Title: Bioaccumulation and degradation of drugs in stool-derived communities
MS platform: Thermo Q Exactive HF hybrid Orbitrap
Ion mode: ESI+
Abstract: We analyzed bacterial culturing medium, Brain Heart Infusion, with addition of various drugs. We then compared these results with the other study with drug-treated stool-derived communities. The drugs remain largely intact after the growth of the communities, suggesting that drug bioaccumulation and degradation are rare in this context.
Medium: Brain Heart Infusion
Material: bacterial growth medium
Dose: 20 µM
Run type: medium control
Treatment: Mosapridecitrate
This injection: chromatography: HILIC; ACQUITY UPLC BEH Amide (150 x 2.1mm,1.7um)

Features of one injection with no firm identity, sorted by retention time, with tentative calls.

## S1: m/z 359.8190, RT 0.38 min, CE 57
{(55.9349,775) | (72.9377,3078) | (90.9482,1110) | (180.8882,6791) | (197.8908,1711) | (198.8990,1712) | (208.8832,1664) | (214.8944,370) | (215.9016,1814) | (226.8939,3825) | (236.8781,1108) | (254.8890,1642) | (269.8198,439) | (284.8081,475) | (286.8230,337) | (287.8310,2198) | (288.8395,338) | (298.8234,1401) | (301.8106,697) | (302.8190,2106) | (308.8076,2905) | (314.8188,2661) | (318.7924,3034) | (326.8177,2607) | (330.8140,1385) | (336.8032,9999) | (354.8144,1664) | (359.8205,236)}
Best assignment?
Likely inorganic or metal-containing ion. Estimated probability 0.80.

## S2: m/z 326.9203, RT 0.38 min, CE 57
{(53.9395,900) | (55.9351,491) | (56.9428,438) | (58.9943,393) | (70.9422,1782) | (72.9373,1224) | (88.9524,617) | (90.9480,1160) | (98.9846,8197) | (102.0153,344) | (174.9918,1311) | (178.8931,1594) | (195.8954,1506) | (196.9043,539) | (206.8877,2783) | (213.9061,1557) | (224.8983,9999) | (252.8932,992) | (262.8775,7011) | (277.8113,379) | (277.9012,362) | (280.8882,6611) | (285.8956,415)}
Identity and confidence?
Likely inorganic or metal-containing ion. Estimated probability 0.80.

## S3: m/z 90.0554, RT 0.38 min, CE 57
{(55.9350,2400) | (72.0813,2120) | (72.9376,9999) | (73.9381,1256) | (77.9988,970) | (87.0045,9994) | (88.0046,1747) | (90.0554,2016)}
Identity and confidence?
Ion formula C3H8NO2+; adduct and structure open. Much of the strong signal is not assigned to this ion.

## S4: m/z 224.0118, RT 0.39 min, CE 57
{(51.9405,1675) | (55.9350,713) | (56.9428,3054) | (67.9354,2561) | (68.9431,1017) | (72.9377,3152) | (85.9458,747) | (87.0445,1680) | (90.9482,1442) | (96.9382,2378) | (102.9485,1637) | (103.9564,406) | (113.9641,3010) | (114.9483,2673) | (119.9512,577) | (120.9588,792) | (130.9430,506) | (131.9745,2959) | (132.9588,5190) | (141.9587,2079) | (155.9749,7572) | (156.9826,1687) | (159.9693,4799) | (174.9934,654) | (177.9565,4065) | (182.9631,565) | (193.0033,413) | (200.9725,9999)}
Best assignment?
Likely inorganic or metal-containing ion. Estimated probability 0.80.

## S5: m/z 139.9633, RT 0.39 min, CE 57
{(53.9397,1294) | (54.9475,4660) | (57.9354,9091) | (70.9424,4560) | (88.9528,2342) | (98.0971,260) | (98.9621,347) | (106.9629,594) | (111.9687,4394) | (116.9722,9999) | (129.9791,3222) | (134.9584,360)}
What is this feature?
Likely inorganic or metal-containing ion. Estimated probability 0.80. The spectrum may be mixed.

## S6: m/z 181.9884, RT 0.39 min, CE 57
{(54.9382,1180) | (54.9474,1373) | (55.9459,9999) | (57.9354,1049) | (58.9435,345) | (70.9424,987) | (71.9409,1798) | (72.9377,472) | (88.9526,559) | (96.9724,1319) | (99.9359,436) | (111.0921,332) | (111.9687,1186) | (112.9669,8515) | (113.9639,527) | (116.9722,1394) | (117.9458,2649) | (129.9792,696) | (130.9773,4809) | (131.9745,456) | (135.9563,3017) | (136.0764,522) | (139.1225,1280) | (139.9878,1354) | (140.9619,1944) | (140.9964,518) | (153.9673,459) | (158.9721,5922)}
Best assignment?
Likely inorganic or metal-containing ion. Estimated probability 0.80.

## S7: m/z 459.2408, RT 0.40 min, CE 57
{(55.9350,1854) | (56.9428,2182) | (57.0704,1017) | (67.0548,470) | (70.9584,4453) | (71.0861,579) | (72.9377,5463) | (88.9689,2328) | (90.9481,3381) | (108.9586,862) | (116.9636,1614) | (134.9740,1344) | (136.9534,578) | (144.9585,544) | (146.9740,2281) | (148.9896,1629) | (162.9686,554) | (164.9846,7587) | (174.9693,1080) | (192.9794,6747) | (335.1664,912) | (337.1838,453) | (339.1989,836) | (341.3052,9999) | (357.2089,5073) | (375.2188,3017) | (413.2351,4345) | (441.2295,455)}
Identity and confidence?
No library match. No confident formula. Small ions: 71.0861 C5H11+, 57.0704 C4H9+.

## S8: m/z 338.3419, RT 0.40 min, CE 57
{(55.0548,2793) (C4H7+) | (57.0705,1968) (C4H9+) | (67.0546,1076) (C5H7+) | (69.0704,3931) (C5H9+) | (81.0703,1846) (C6H9+) | (83.0858,2232) (C6H11+) | (97.0653,1287) (C6H9O+) | (97.1015,1563) (C7H13+) | (136.0634,1558) | (168.0532,4121) | (246.1926,1212) | (247.1318,1995) | (303.3044,1631) | (321.3141,1897) | (338.3414,9999) (precursor)}
Best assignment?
Ion formula C22H44NO+; adduct and structure open. Estimated probability 1.00.

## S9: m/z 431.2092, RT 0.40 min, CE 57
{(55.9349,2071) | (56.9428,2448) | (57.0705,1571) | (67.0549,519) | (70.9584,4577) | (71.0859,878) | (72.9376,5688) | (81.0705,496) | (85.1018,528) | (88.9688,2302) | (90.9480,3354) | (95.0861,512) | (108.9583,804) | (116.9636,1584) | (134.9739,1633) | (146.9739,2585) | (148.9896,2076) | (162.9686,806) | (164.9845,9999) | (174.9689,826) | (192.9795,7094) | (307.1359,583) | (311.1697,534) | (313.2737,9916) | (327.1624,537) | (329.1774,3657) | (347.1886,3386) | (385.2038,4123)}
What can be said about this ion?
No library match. No confident formula. Losses from the precursor: CH2O2 to 385.2038. Small ions: 95.0861 C7H11+, 85.1018 C6H13+, 71.0859 C5H11+, 67.0549 C5H7+, 57.0705 C4H9+.

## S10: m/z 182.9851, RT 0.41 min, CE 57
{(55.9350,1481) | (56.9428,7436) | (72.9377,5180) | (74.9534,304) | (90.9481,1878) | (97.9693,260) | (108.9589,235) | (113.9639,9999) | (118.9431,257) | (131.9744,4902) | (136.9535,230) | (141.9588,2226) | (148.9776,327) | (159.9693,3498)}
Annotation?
Likely inorganic or metal-containing ion. Estimated probability 0.80.

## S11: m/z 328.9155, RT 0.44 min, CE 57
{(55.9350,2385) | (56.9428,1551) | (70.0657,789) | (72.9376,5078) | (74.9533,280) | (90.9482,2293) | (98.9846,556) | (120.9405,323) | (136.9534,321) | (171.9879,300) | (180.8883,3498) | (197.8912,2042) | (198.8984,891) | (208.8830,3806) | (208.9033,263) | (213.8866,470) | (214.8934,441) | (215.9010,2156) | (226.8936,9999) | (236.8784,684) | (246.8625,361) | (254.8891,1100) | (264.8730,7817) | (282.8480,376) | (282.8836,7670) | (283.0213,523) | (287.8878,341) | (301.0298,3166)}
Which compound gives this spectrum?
Likely inorganic or metal-containing ion. Estimated probability 0.80.

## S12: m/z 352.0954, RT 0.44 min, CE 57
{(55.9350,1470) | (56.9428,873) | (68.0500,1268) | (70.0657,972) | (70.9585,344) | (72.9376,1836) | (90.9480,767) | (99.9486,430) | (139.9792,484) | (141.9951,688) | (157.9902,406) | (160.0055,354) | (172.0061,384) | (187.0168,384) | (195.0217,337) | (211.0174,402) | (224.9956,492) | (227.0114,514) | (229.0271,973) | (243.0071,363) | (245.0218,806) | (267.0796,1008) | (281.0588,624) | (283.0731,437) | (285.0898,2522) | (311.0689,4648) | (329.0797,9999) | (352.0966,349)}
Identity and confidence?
Likely iron adduct ion: FeC14H22N3O4+. Estimated probability 0.87.

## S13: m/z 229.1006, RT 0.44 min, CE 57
{(70.0657,3701) (C4H8N+) | (84.0448,590) (C4H6NO+) | (125.0711,2793) (C6H9N2O+) | (153.1021,697) (C8H13N2O+) | (181.0972,9999) (C9H13N2O2+) | (229.1006,1918) (precursor)}
What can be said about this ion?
[M+H]+ of C10H16N2O2S; a weak lead is cyclo(methionylpropyl), CSCCC1NC(=O)C2CCCN2C1=O or something close to it. Estimated probability 0.60.
Possible structures for C10H16N2O2S [M+H]+ (probability): cyclo(methionylpropyl), CSCCC1NC(=O)C2CCCN2C1=O: 0.60 | not listed: 0.40

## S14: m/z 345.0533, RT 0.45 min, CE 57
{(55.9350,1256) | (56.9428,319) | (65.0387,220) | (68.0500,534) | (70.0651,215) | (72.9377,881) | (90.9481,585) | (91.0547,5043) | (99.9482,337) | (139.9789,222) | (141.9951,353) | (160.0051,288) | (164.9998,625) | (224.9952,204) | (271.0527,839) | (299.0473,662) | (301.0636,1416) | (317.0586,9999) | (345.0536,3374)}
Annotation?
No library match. No confident formula. Losses from the precursor: CO to 317.0586, CO2 to 301.0636. Small ions: 91.0547 C7H7+, 68.0500 C4H6N+.

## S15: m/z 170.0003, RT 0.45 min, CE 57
{(50.0157,139) | (51.0235,376) (C4H3+) | (52.0188,157) | (55.9351,517) | (70.0653,171) | (78.0344,715) (C5H4N+) | (79.0184,125) | (80.0137,619) (C4H2NO+) | (83.0495,129) | (87.0000,921) (C4H4Cl+) | (98.0604,154) | (100.0758,139) | (106.0292,231) (C6H4NO+) | (106.0651,269) | (110.0434,174) | (110.0601,287) | (111.0439,146) | (114.0108,4133) (C5H5ClN+) | (117.0574,139) | (122.0604,249) | (124.0753,175) | (128.9508,461) | (135.0684,589) | (142.0056,1373) (C6H5ClNO+) | (146.9612,556) | (152.0708,148) | (152.1073,338) | (170.0004,9999) (precursor)}
Identity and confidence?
C7H5ClNO2+; most likely C7H4ClNO2 as [M+H]+. No structure assigned. Estimated probability 0.90.
Possible structures for C7H4ClNO2 [M+H]+ (probability): chlorzoxazone, Oc1nc2cc(Cl)ccc2o1: 0.26 | not listed: 0.74
